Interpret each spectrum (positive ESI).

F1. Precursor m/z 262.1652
strong (>30%): 85.0292 [C4H5O2+]
medium (5-30%): 86.0271 90.9471 103.0388 [C4H7O3+] 107.0730 120.0807 [C8H10N+] 132.0797 [C9H10N+] 145.0494 [C6H9O4+] 147.9977 188.9160 206.9336 215.9568 231.0001 245.0358
Interpretation: Ion C12H24NO5+, likely [M+H]+ of C12H23NO5; structure open. A better scan would help confirm this. (p = 0.70). tR 40 s.

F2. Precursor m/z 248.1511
strong (>30%): 85.0288 [C4H5O2+] 123.0566
medium (5-30%): 103.0401 [C4H7O3+] 118.0861 [C5H12NO2+] 136.0627 144.0972 171.0685
weak (<5%): 121.0378 124.0671 139.0478 146.9941 166.0269 202.9792 230.1456
Interpretation: A weak lead: CAR 4:0;O, C11H21NO5, [M+H]+. A better scan would help confirm this. (p = 0.60). tR 26 s.

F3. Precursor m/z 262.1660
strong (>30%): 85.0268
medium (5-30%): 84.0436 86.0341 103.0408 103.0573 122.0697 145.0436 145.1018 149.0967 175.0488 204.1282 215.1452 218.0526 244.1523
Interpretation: Tentative composition C12H24NO5+. A better scan would help confirm this. Much of the strong signal is not assigned to this ion. tR 41 s.

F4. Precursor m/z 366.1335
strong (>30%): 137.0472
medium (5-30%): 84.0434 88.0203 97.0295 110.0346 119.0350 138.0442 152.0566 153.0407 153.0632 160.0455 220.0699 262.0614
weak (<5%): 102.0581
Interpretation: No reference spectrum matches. Formula candidates: C13H24N3O7S+ (85% of fragment height). tR 46 s.

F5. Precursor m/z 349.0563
strong (>30%): 136.0619 [C4H10NO4+] 137.0461
medium (5-30%): 97.0283 [C5H5O2+] 110.0342 [C4H4N3O+] 119.0359
weak (<5%): 94.0417
Interpretation: [M+H]+ of C10H13N4O8P; best candidate, uncertain: Inosine-5'-monophosphate, O=c1nc[nH]c2c1ncn2C1OC(COP(=O)(O)O)C(O)C1O. (p = 0.67). tR 35 s.
Possible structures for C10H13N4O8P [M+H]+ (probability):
Inosine-5'-monophosphate, O=c1nc[nH]c2c1ncn2C1OC(COP(=O)(O)O)C(O)C1O (0.67)
something else (0.33)

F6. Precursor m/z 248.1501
strong (>30%): 85.0279 [C4H5O2+]
medium (5-30%): 97.0288 [C5H5O2+] 99.0438 [C5H7O2+] 122.0617 [C7H8NO+] 123.0543 130.0532 136.0676 144.1051 145.0499 [C6H9O4+] 150.0401 [C4H8NO5+ (loss of C7H14)] 174.9910 189.0736 192.9685 248.1496 [C11H22NO5+ precursor]
Interpretation: A weak lead: CAR 4:0;O, C11H21NO5, [M+H]+. A better scan would help confirm this. (p = 0.52). tR 35 s.

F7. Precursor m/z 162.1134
strong (>30%): 102.0919 [C5H12NO+ (loss of C2H4O2)] 162.1140 [C7H16NO3+ precursor]
medium (5-30%): 84.0304 84.0545 85.0293 [C4H5O2+ (loss of C3H11NO)] 103.0413 107.0533 118.9195 156.9743
weak (<5%): 115.0503 116.9981 126.0215
Interpretation: Composition C7H16NO3+; not identified further. A better scan would help confirm this. (p = 0.95). tR 31 s.

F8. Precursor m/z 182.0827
strong (>30%): 91.0546 [C7H7+ benzyl/tropylium] 119.0505 [C8H7O+ (loss of CH5NO2)] 123.0444 [C7H7O2+ (loss of C2H5NO)] 136.0776 [C8H10NO+ tyrosine immonium]
medium (5-30%): 91.0854 94.0638 [C6H8N+ (loss of C3H4O3)] 95.0491 [C6H7O+ (piece *c1ccc(O)cc1)] 105.0477 118.0699 121.0686 131.9732 136.9540 147.0449 [C9H7O2+ (loss of H2O + NH3)] 174.9850
Interpretation: Likely Tyrosine, NC(Cc1ccc(O)cc1)C(=O)O (C9H11NO3, [M+H]+). A better scan would help confirm this. (p = 0.85). tR 30 s.
Possible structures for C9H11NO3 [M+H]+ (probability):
Tyrosine, NC(Cc1ccc(O)cc1)C(=O)O (0.85)
something else (0.15)

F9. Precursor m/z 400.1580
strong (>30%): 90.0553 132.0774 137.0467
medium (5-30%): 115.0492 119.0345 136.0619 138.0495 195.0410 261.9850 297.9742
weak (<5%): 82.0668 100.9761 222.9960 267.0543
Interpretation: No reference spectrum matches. Formula: undetermined. Fragments with one fitting formula: 115.0492 C4H7N2O2+, 90.0553 C3H8NO2+. tR 40 s.

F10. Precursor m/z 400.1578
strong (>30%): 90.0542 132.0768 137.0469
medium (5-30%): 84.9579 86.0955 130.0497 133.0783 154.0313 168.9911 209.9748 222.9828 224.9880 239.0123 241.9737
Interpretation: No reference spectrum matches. Formula: undetermined. Fragments with one fitting formula: 90.0542 C3H8NO2+, 86.0955 C5H12N+. tR 43 s.

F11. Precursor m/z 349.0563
strong (>30%): 136.0626 137.0467
medium (5-30%): 97.0282 [C5H5O2+] 110.0348 [C4H4N3O+] 119.0356
weak (<5%): 94.0393 138.0495
Interpretation: [M+H]+ of C10H13N4O8P; best candidate, uncertain: Inosine-5'-monophosphate, O=c1nc[nH]c2c1ncn2C1OC(COP(=O)(O)O)C(O)C1O. (p = 0.67). tR 33 s.
Possible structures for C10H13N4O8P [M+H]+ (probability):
Inosine-5'-monophosphate, O=c1nc[nH]c2c1ncn2C1OC(COP(=O)(O)O)C(O)C1O (0.67)
something else (0.33)

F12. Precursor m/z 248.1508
strong (>30%): 85.0282 [C4H5O2+]
medium (5-30%): 80.0498 [C5H6N+] 122.0585 123.0533 136.0632 172.9573 189.0738 248.1491 [C11H22NO5+ precursor]
weak (<5%): 78.0340 [C5H4N+] 86.9934 103.0401 [C4H7O3+] 153.0425 185.0155 204.1242 [C9H18NO4+ (loss of C2H4O)]
Interpretation: A weak lead: CAR 4:0;O, C11H21NO5, [M+H]+. (p = 0.62). tR 34 s.

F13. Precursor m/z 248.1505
strong (>30%): 85.0285 [C4H5O2+]
medium (5-30%): 84.0823 [C5H10N+] 86.0958 [C5H12N+] 98.9849 103.0388 [C4H7O3+] 105.0458 121.0519 123.0548 124.0386 [C6H6NO2+] 136.0594 [C4H10NO4+] 150.0546 [C8H8NO2+ (loss of C3H14O3)] 159.0560 190.9624 248.1488 [C11H22NO5+ precursor]
Interpretation: A weak lead: CAR 4:0;O, C11H21NO5, [M+H]+. A better scan would help confirm this. (p = 0.54). tR 36 s.

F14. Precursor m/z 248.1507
strong (>30%): 85.0283 [C4H5O2+] 123.0562
medium (5-30%): 100.0245 103.0406 [C4H7O3+] 116.9942 118.0873 [C5H12NO2+] 123.0160 126.0251 145.0534 145.1095 149.0123 161.0317 177.1274 248.1509 [C11H22NO5+ precursor]
Interpretation: A weak lead: CAR 4:0;O, C11H21NO5, [M+H]+. A better scan would help confirm this. (p = 0.60). tR 25 s.

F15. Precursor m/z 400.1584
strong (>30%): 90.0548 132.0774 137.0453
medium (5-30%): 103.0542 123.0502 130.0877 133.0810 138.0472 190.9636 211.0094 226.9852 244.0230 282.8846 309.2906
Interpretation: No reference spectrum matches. Formula: undetermined. Fragments with one fitting formula: 130.0877 C6H12NO2+, 90.0548 C3H8NO2+. tR 42 s.

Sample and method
Organism: Mus musculus
MS platform: maXis
Preparation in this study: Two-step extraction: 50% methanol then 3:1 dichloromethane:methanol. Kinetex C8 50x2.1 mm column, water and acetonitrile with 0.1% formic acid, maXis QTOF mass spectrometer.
Health: uninfected control
Material: heart tissue
Dataset: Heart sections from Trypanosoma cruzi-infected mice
